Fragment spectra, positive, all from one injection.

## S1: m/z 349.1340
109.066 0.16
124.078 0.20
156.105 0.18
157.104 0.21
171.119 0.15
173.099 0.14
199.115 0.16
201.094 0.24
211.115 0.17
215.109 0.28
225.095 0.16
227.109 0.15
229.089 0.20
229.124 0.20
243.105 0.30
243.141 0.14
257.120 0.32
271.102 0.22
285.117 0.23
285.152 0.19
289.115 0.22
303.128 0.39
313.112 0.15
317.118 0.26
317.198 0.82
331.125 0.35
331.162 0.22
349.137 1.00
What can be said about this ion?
Precursor loses 2 H2O to 313.112, CH2O2 to 303.128, CH2O2 + H2O to 285.117. Observed at 5.5 min.

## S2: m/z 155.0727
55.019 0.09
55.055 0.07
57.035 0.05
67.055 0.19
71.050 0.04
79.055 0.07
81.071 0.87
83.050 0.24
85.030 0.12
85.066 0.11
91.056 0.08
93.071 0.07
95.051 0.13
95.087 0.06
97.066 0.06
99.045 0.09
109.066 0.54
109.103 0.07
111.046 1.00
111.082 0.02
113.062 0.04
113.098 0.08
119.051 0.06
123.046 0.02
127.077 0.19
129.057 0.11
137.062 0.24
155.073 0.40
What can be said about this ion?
Precursor loses H2O to 137.062, CO to 127.077, CH2O2 to 109.066, C2H4O2 to 95.051. Observed at 5.6 min.

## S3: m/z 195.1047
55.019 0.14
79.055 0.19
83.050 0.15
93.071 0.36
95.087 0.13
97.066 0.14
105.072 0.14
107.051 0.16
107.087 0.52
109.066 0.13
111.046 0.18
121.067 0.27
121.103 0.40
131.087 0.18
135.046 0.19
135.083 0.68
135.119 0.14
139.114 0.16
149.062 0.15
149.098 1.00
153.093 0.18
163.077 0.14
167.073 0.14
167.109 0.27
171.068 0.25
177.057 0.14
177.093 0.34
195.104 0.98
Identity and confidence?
Precursor loses H2O to 177.093, CO to 167.109, CH2O2 to 149.098, C2H4O2 to 135.083. Observed at 5.7 min.

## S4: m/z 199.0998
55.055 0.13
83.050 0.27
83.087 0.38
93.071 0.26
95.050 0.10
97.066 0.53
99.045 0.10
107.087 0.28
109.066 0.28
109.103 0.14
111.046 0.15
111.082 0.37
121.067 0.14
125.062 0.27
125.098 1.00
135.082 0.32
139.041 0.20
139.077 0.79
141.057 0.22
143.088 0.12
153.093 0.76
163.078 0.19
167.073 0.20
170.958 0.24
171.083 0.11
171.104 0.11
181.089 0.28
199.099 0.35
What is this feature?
Precursor loses H2O to 181.089, CH4O to 167.073, 2 H2O to 163.078, CH2O2 to 153.093. Observed at 5.5 min.

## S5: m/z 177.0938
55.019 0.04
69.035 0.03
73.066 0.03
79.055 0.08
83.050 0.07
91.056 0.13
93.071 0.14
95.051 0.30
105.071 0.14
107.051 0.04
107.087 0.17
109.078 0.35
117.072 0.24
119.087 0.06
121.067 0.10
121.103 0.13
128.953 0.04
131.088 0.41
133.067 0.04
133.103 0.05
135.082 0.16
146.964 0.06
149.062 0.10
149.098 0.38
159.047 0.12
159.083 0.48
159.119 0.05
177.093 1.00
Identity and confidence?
Precursor loses H2O to 159.083, CO to 149.098, CH2O2 to 131.088, C2H4O2 to 117.072. Observed at 5.6 min.

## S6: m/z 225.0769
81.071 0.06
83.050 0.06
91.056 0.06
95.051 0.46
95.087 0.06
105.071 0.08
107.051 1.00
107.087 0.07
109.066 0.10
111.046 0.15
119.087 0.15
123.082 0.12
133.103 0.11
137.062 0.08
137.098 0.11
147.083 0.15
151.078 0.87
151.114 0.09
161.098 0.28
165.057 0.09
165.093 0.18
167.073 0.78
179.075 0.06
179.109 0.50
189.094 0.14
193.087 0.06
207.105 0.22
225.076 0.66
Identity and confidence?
Best ion formula, uncertain: C12H9N4O+. Another ion of the same compound would help confirm this. Some main peaks are unassigned, so the spectrum may be mixed. Observed at 5.5 min.

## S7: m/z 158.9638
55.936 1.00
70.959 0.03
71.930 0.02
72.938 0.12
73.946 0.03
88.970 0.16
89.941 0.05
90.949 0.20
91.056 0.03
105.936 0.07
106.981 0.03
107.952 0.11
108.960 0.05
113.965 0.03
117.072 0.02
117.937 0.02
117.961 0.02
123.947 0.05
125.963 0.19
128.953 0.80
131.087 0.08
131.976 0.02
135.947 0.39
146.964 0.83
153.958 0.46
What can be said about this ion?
Likely inorganic or metal-containing ion. Observed at 5.7 min.

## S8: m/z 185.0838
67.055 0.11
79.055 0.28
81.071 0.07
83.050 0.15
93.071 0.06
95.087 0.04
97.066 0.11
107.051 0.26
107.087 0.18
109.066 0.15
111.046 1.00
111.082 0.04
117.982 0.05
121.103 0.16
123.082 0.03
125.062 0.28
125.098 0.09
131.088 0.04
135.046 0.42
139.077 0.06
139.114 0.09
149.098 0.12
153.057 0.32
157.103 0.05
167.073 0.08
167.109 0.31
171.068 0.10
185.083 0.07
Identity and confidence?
Precursor loses CH4O to 153.057, C2H4O2 to 125.062. Observed at 5.7 min.

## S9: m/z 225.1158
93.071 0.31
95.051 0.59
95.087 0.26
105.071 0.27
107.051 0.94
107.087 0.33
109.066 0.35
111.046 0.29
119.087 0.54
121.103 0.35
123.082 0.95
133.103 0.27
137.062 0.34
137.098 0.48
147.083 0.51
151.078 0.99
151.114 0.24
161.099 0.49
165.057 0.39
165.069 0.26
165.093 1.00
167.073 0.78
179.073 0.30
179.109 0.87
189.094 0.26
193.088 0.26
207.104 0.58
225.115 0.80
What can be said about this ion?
Precursor loses H2O to 207.104, CH2O2 to 179.109, C2H6O to 179.073, CH2O2 + H2O to 161.099. Observed at 5.6 min.

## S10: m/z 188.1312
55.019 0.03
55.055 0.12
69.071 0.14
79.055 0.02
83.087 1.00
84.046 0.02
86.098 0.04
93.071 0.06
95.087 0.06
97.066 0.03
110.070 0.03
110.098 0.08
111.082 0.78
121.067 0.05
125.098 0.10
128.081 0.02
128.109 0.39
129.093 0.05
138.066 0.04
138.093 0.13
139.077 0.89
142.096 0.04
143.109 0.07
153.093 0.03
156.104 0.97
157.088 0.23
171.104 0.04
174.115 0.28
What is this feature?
Precursor loses CH5N to 157.088, CH4O to 156.104, C2H4O2 to 128.109. Observed at 5.4 min.

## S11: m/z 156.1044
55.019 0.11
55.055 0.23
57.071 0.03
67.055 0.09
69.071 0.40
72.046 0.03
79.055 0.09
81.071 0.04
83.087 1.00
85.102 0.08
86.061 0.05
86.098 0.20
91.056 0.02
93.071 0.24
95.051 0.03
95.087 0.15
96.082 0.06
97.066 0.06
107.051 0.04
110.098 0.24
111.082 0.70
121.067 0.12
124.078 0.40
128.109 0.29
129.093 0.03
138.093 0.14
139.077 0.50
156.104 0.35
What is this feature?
Precursor loses NH3 to 139.077, CO to 128.109, CH4O to 124.078, CH3NO to 111.082. Observed at 5.4 min.

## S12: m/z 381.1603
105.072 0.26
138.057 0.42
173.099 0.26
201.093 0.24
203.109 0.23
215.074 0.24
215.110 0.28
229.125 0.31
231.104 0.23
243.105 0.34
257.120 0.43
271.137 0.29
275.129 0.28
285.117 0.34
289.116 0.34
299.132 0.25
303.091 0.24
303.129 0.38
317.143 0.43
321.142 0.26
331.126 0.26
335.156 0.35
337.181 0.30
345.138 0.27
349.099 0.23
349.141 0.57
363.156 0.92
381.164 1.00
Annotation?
Precursor loses 2 H2O to 345.138, CH2O2 + H2O to 317.143. Observed at 5.7 min.

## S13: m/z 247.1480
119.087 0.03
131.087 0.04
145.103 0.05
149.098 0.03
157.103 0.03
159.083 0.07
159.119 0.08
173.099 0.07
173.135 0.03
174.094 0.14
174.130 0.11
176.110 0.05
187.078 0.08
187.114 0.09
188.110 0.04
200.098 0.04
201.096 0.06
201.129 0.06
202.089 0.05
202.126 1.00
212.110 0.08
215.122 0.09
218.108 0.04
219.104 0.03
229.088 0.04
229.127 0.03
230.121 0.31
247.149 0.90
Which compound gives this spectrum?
Precursor loses NH3 to 230.121, CH3NO to 202.126. Observed at 5.6 min.

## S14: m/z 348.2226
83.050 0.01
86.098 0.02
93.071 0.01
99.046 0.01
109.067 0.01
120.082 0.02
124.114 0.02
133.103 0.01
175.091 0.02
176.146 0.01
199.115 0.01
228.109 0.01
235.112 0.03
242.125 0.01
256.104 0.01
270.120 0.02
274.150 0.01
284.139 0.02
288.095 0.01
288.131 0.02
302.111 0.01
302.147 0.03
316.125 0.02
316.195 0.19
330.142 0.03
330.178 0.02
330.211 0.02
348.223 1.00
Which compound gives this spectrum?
Precursor loses H2O to 330.211, CH4O to 316.195. Observed at 5.5 min.

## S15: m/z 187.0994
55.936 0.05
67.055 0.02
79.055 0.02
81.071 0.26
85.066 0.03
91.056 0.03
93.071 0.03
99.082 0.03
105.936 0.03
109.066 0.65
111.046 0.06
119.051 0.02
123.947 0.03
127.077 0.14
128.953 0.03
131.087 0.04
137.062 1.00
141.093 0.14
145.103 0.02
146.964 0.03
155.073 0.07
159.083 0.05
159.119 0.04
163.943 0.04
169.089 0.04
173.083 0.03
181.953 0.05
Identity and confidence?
Precursor loses CH2O2 to 141.093, C2H4O2 to 127.077. Observed at 5.7 min.

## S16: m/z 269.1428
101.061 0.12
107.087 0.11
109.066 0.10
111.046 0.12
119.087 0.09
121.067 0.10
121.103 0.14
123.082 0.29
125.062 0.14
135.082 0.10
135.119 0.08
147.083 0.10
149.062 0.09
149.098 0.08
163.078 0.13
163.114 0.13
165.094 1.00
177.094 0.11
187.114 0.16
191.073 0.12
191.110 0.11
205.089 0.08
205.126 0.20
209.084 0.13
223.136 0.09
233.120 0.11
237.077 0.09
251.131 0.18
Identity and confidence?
Precursor loses H2O to 251.131, CH2O2 + H2O to 205.126. Observed at 5.7 min.

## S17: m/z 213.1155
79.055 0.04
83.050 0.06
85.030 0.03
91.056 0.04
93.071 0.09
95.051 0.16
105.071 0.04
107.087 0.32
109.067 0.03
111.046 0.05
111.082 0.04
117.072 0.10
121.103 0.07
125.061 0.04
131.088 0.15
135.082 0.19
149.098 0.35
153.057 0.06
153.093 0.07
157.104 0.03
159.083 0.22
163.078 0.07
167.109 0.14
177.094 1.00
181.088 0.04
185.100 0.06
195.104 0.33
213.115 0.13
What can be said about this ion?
Precursor loses H2O to 195.104, 2 H2O to 177.094, 3 H2O to 159.083, CH2O2 + H2O to 149.098. Observed at 5.5 min.

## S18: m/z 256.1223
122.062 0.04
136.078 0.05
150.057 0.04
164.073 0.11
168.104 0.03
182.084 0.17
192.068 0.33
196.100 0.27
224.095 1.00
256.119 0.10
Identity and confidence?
Precursor loses CH4O to 224.095, C2H4O2 to 196.100. Observed at 5.4 min.

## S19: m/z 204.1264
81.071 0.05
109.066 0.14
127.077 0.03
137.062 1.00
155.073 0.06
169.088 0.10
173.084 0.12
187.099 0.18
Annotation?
Precursor loses NH3 to 187.099, CH5N to 173.084. Observed at 5.6 min.

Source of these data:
Source given for the study: environmental samples
Extract: PPL solid-phase extraction
Material: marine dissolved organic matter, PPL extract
Method: laboratory 16
Dataset: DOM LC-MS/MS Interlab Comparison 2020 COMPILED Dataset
